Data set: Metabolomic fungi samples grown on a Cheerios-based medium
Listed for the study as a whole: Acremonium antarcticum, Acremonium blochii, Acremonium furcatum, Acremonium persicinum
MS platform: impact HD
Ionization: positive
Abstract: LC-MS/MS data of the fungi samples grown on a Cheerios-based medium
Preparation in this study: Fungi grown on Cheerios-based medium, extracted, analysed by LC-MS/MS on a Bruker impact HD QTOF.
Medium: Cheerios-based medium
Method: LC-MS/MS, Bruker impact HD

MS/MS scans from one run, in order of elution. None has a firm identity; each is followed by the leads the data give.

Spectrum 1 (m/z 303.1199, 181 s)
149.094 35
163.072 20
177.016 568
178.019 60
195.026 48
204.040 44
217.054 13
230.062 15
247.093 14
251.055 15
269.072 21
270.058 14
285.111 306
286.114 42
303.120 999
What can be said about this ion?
Ion formula probably C15H20NaO5+. This scan alone may not settle the call.
Annotated peaks: 149.094: C8H14NaO+ | 177.016: C7H6NaO4+ | 195.026: C7H8NaO5+ | 303.120: C15H20NaO5+ (precursor)

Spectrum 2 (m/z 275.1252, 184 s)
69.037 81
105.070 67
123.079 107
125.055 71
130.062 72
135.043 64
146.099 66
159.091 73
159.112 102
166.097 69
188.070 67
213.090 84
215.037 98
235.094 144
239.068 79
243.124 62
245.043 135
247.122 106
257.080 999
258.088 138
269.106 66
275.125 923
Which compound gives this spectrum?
Ion formula probably C14H20NaO4+.

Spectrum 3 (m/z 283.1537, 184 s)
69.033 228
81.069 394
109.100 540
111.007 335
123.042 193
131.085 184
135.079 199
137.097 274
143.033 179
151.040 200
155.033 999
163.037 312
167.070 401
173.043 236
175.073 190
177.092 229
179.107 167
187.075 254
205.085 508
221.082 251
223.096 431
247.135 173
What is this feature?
Ion C15H23O5+, likely [M+H]+ of C15H22O5; structure open.
Annotated peaks: 69.033: C4H5O+ | 81.069: C6H9+ | 109.100: C8H13+ | 111.007: C5H3O3+ | 131.085: C10H11+ | 135.079: C9H11O+ | 143.033: C6H7O4+ | 155.033: C7H7O4+ | 167.070: C9H11O3+ | 173.043: C7H9O5+ | 179.107: C11H15O2+ | 187.075: C12H11O2+ | 205.085: C12H13O3+ | 223.096: C12H15O4+
Chance of each structure for C15H22O5 [M+H]+: artemisinin, CC1CCC2C(C)C(=O)OC3OC4(C)CCC1C32OO4, p=0.07 | Citrinal B, CC1=C2C(C)C(C)OC23OC(C)C(C)OC3(O)CC1=O, p=0.03 | none of these, p=0.90
